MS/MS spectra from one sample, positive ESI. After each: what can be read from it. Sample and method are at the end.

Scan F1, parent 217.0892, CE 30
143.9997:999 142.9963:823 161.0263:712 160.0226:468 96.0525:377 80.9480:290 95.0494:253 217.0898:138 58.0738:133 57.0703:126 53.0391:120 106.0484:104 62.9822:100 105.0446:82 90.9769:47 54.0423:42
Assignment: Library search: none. No confident formula. Mass differences fit C4H8 to 161.0263. Small ions: 95.0494 C6H7O+, 57.0703 C4H9+, 53.0391 C4H5+. RT = 8.1 min

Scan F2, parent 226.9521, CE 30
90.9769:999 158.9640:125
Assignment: Reads as inorganic or metal-containing ion. RT = 8.1 min

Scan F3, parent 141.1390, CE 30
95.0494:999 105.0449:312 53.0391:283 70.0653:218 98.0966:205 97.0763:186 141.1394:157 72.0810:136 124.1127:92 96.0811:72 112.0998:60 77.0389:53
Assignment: C8H17N2+; most likely C8H16N2 as [M+H]+. No structure assigned. Much of the strong signal is not assigned to this ion. The spectrum may be mixed. RT = 8.1 min

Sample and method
Organism: Homo sapiens
Mass spectrometer: Thermo Q Exactive Plus Orbitrap
Sample: time: time point 6; method: HILIC, positive mode; material: jejunum lumen supernatant; factor: Time point 6
Data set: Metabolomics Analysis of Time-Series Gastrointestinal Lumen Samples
